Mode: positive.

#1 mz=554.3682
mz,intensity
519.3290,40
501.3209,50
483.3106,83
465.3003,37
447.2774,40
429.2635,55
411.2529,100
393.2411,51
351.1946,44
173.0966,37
Likely formula C30H48O8 ([M+NH4]+, ion C30H52NO8+). Eluted at 2.7 min.
Peak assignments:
m/z 501.3209 C30H45O6+ loss of 2 H2O + NH3
m/z 483.3106 C30H43O5+ loss of H9NO3
m/z 465.3003 C30H41O4+ loss of H11NO4
m/z 173.0966 C12H13O+

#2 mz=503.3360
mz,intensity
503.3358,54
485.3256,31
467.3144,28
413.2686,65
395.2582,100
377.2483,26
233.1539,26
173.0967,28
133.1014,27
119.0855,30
Ion formula C30H47O6+; adduct and structure open. Eluted at 2.5 min.
Peak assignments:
m/z 503.3358 precursor
m/z 485.3256 C30H45O5+ loss of H2O
m/z 413.2686 C26H37O4+ loss of C4H10O2
m/z 233.1539 C15H21O2+
m/z 173.0967 C12H13O+
m/z 119.0855 C9H11+

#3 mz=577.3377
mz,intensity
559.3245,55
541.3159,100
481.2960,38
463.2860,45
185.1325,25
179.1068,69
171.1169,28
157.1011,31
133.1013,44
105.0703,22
Likely formula C32H48O9 ([M+H]+, ion C32H49O9+). Eluted at 2.6 min.
Peak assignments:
m/z 541.3159 C32H45O7+ loss of 2 H2O
m/z 481.2960 C30H41O5+ loss of C2H8O4
m/z 463.2860 C30H39O4+ loss of C2H10O5
m/z 185.1325 C14H17+
m/z 179.1068 C11H15O2+
m/z 171.1169 C13H15+
m/z 157.1011 C12H13+
m/z 105.0703 C8H9+

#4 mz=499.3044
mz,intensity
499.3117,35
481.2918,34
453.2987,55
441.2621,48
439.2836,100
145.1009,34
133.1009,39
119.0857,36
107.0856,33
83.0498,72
Ion formula C30H43O6+; adduct and structure open. Eluted at 3.0 min.
Peak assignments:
m/z 499.3117 precursor
m/z 145.1009 C11H13+
m/z 119.0857 C9H11+
m/z 107.0856 C8H11+
m/z 83.0498 C5H7O+

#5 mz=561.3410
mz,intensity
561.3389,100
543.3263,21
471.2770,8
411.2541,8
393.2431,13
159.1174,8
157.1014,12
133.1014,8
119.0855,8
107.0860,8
Best ion formula, uncertain: C30H50NaO8+. A better scan would help confirm this. Eluted at 2.7 min.
Peak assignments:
m/z 561.3389 precursor
m/z 159.1174 C12H15+
m/z 157.1014 C12H13+
m/z 119.0855 C9H11+
m/z 107.0860 C8H11+

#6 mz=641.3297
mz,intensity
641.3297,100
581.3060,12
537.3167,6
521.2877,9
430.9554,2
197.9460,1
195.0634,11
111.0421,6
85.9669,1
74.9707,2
Best ion formula, uncertain: C34H50NaO10+. Eluted at 2.9 min.
Peak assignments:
m/z 641.3297 precursor
m/z 521.2877 C30H42NaO6+ loss of C4H8O4
m/z 195.0634 C8H12NaO4+
m/z 111.0421 C4H8NaO2+

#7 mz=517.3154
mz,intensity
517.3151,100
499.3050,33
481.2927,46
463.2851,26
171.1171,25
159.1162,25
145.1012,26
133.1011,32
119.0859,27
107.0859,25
Likely formula C30H44O7 ([M+H]+, ion C30H45O7+). Eluted at 2.7 min.
Peak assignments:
m/z 517.3151 precursor
m/z 499.3050 C30H43O6+ loss of H2O
m/z 463.2851 C30H39O4+ loss of 3 H2O
m/z 171.1171 C13H15+
m/z 145.1012 C11H13+
m/z 119.0859 C9H11+
m/z 107.0859 C8H11+
Structure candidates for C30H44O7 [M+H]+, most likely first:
Cucurbitacin D, CC(C)(O)C=CC(=O)C(C)(O)C1C(O)CC2(C)C3CC=C4C(CC(O)C(=O)C4(C)C)C3(C)C(=O)CC12C, p=23%
Ganoderenic acid c, CC(=CC(=O)CC(C)C(=O)O)C1CC(O)C2(C)C3=C(C(=O)CC12C)C1(C)CCC(O)C(C)(C)C1CC3O, p=8%
something else, p=69%

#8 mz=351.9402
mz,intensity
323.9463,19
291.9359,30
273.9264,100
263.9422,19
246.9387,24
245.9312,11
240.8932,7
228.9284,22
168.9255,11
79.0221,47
Likely inorganic or metal-containing ion. Eluted at 0.6 min.

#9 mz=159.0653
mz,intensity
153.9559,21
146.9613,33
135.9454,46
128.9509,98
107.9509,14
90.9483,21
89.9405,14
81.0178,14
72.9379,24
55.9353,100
Best ion formula, uncertain: C7H11O4+. The call may need more than this one scan. Much of the strong signal is not assigned to this ion. Eluted at 1.7 min.

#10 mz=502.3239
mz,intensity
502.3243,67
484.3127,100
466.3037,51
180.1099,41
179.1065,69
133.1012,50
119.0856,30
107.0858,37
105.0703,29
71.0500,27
Ion formula C30H45O6+; adduct and structure open. What was isolated is the M+1 isotope of that ion. Eluted at 2.7 min.

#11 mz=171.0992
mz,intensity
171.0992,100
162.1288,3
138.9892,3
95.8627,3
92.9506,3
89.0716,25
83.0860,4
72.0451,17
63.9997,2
No formula scored well. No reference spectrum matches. Eluted at 1.0 min.

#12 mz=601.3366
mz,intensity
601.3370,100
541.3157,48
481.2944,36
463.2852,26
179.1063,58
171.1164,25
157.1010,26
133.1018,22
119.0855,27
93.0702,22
Best ion formula, uncertain: C34H49O9+. Eluted at 2.9 min.
Peak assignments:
m/z 601.3370 precursor
m/z 541.3157 C32H45O7+ loss of C2H4O2
m/z 481.2944 C30H41O5+ loss of C4H8O4
m/z 463.2852 C30H39O4+ loss of C4H10O5
m/z 179.1063 C11H15O2+
m/z 171.1164 C13H15+
m/z 157.1010 C12H13+
m/z 119.0855 C9H11+
m/z 93.0702 C7H9+

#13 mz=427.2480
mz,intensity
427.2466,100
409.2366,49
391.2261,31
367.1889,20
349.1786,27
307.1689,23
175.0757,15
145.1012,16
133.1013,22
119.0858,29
By mass alone: 145.1012 C11H13+, 119.0858 C9H11+. No formula scored well. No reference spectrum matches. Eluted at 2.8 min.

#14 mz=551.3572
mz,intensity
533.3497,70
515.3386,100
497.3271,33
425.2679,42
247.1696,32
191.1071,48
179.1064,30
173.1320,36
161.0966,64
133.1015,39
Best ion formula, uncertain: C31H51O8+. Eluted at 2.7 min.
Peak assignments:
m/z 533.3497 C31H49O7+ loss of H2O
m/z 515.3386 C31H47O6+ loss of 2 H2O
m/z 497.3271 C31H45O5+ loss of 3 H2O
m/z 247.1696 C16H23O2+
m/z 191.1071 C12H15O2+
m/z 179.1064 C11H15O2+
m/z 161.0966 C11H13O+

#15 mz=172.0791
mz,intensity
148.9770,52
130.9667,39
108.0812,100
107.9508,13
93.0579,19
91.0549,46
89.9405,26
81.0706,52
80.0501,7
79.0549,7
Likely formula C8H13NOS ([M+H]+, ion C8H14NOS+). Eluted at 1.3 min.
Peak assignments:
m/z 108.0812 C7H10N+ loss of CH4OS
m/z 93.0579 C6H7N+•
m/z 91.0549 C7H7+ loss of CH7NOS
m/z 81.0706 C6H9+ loss of C2H5NOS
m/z 80.0501 C5H6N+ loss of C3H8OS
m/z 79.0549 C6H7+ loss of C2H7NOS
Structure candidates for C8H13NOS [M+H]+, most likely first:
2-methylsulfinylcyclohexane-1-carbonitrile, CS(=O)C1CCCCC1C#N, p=6%
C[S+]([O-])CCCCC=CC#N (in silico), p=5%
something else, p=89%

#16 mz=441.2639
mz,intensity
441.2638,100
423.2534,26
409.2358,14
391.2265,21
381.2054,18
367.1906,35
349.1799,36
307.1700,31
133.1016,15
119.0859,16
Best ion formula, uncertain: C27H37O5+. Eluted at 3.0 min.
Peak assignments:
m/z 441.2638 precursor
m/z 423.2534 C27H35O4+ loss of H2O
m/z 391.2265 C26H31O3+ loss of CH6O2
m/z 367.1906 C23H27O4+ loss of C4H10O
m/z 307.1700 C21H23O2+ loss of C6H14O3
m/z 119.0859 C9H11+

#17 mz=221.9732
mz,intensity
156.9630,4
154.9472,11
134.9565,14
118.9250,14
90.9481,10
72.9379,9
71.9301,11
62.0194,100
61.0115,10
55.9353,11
Likely inorganic or metal-containing ion. Eluted at 0.8 min.

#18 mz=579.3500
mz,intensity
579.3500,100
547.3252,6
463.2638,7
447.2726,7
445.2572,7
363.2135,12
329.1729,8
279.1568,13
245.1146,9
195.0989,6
Neutral losses: CH4O to 547.3252. No formula scored well. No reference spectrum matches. Eluted at 2.5 min.

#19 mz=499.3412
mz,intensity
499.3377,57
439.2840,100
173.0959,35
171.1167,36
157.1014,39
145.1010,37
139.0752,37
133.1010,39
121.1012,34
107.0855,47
Formula candidates: C31H47O5+ 0.71. If C31H47O5+: fragments: 439.2840 C28H39O4+, 173.0959 C12H13O+, 171.1167 C13H15+, 157.1014 C12H13+, 145.1010 C11H13+, 139.0752 C8H11O2+, 121.1012 C9H13+, 107.0855 C8H11+. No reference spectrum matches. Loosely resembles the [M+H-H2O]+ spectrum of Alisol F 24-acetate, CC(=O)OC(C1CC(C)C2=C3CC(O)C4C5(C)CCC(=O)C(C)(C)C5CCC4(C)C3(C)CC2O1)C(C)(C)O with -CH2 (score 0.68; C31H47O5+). Eluted at 3.0 min.

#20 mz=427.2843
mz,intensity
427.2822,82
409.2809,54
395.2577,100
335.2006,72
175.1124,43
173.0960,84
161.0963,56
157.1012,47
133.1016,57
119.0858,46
Formula candidates: C27H39O4+ 0.81. If C27H39O4+: peaks explained: 395.2577 C26H35O3+, 175.1124 C12H15O+, 173.0960 C12H13O+, 161.0963 C11H13O+, 157.1012 C12H13+, 119.0858 C9H11+. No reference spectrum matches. Eluted at 2.9 min.

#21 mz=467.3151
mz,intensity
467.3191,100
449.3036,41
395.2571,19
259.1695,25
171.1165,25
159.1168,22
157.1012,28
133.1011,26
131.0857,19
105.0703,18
Ion formula C30H43O4+; adduct and structure open. Eluted at 2.8 min.
Peak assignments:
m/z 467.3191 precursor
m/z 259.1695 C17H23O2+
m/z 171.1165 C13H15+
m/z 159.1168 C12H15+
m/z 157.1012 C12H13+
m/z 131.0857 C10H11+
m/z 105.0703 C8H9+

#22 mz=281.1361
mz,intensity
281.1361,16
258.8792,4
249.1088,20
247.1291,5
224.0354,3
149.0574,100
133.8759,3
Best ion formula, uncertain: C13H22NaO5+. Another ion of the same compound would help confirm this. Eluted at 2.1 min.
Peak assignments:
m/z 281.1361 precursor
m/z 149.0574 C7H10NaO2+ loss of C6H12O3

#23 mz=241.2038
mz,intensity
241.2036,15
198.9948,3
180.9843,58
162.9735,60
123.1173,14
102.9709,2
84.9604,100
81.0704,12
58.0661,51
No formula scored well. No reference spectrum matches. Eluted at 2.1 min.

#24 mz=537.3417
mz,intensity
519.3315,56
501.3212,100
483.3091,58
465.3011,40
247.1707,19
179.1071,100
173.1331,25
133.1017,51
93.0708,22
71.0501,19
Likely formula C30H48O8 ([M+H]+, ion C30H49O8+). Eluted at 2.6 min.
Peak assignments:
m/z 519.3315 C30H47O7+ loss of H2O
m/z 501.3212 C30H45O6+ loss of 2 H2O
m/z 465.3011 C30H41O4+ loss of H8O4
m/z 247.1707 C16H23O2+
m/z 179.1071 C11H15O2+
m/z 173.1331 C13H17+
m/z 93.0708 C7H9+
m/z 71.0501 C4H7O+

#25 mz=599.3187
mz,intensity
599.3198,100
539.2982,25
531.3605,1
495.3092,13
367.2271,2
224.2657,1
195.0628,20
[M+Na]+ of C32H48O9; best candidate, uncertain: Oleandrin, COC1CC(OC2CCC3(C)C(CCC4C3CCC3(C)C(C5=CC(=O)OC5)C(OC(C)=O)CC43O)C2)OC(C)C1O. Eluted at 2.7 min.
Peak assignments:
m/z 599.3198 precursor
m/z 539.2982 C30H44NaO7+ loss of C2H4O2
m/z 495.3092 C29H44NaO5+ loss of C3H4O4
m/z 195.0628 C8H12NaO4+
Structure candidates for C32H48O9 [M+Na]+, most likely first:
Oleandrin, COC1CC(OC2CCC3(C)C(CCC4C3CCC3(C)C(C5=CC(=O)OC5)C(OC(C)=O)CC43O)C2)OC(C)C1O, p=61%
something else, p=39%

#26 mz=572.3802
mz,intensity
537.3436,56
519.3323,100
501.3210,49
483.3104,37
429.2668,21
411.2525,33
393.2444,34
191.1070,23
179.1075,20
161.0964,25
Likely formula C30H50O9 ([M+NH4]+, ion C30H54NO9+). Eluted at 2.4 min.
Peak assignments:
m/z 537.3436 C30H49O8+ loss of H2O + NH3
m/z 519.3323 C30H47O7+ loss of 2 H2O + NH3
m/z 501.3210 C30H45O6+ loss of H9NO3
m/z 483.3104 C30H43O5+ loss of H11NO4
m/z 191.1070 C12H15O2+
m/z 179.1075 C11H15O2+
m/z 161.0964 C11H13O+

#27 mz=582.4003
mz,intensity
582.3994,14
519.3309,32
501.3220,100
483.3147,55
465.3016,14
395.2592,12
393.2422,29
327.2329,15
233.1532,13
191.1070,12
Best ion formula, uncertain: C32H56NO8+. Eluted at 2.5 min.

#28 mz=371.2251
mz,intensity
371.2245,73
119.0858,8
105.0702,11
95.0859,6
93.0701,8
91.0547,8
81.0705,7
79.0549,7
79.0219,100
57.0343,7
By mass alone: 119.0858 C9H11+, 105.0702 C8H9+, 95.0859 C7H11+, 93.0701 C7H9+, 91.0547 C7H7+, 81.0705 C6H9+, 79.0549 C6H7+, 57.0343 C3H5O+. Formula candidates: C20H35O4S+ 0.41. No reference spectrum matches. Eluted at 2.2 min.

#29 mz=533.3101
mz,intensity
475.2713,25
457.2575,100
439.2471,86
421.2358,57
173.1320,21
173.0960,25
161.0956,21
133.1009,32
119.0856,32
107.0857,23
Best ion formula, uncertain: C30H45O8+. Eluted at 2.8 min.
Peak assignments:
m/z 475.2713 C27H39O7+ loss of C3H6O
m/z 173.0960 C12H13O+
m/z 119.0856 C9H11+
m/z 107.0857 C8H11+

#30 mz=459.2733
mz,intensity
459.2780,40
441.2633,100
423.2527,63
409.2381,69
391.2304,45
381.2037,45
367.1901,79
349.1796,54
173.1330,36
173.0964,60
Best ion formula, uncertain: C27H39O6+. Eluted at 3.0 min.
Peak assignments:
m/z 459.2780 precursor
m/z 441.2633 C27H37O5+ loss of H2O
m/z 423.2527 C27H35O4+ loss of 2 H2O
m/z 409.2381 C26H33O4+ loss of CH6O2
m/z 173.1330 C13H17+
m/z 173.0964 C12H13O+

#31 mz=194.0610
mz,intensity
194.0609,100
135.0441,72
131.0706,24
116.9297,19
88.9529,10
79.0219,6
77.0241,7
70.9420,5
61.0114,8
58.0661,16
Ion formula C8H13NNaOS+; adduct and structure open. Another ion of the same compound would help confirm this. Eluted at 1.3 min.

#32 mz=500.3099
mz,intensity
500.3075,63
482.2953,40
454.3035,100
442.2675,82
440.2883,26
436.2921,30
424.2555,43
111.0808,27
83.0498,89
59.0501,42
Best ion formula, uncertain: C30H43O6+. What was isolated is the M+1 isotope of that ion. Eluted at 3.0 min.

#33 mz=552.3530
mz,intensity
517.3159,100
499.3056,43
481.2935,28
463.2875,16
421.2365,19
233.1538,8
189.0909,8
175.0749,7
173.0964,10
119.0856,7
Best ion formula, uncertain: C30H50NO8+. Eluted at 2.7 min.
Peak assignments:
m/z 517.3159 C30H45O7+ loss of H2O + NH3
m/z 499.3056 C30H43O6+ loss of 2 H2O + NH3
m/z 463.2875 C30H39O4+ loss of H11NO4
m/z 233.1538 C15H21O2+
m/z 189.0909 C12H13O2+
m/z 175.0749 C11H11O2+
m/z 173.0964 C12H13O+
m/z 119.0856 C9H11+

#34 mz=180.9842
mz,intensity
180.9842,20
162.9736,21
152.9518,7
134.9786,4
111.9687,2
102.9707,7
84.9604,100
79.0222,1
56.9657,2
Likely inorganic or metal-containing ion. Eluted at 1.3 min.

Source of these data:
Organism or sample type: Aglaia simplicifolia
MS platform: Q Exactive
Study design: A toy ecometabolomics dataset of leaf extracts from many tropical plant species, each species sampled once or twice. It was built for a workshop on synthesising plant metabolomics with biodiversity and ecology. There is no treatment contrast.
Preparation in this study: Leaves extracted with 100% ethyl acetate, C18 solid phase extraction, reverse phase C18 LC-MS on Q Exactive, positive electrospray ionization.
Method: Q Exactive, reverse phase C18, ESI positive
Material: leaves
Extract: ethyl acetate (100%)
Dataset: sdiv ecometabolomics toydataset
Tags: ecometabolomics
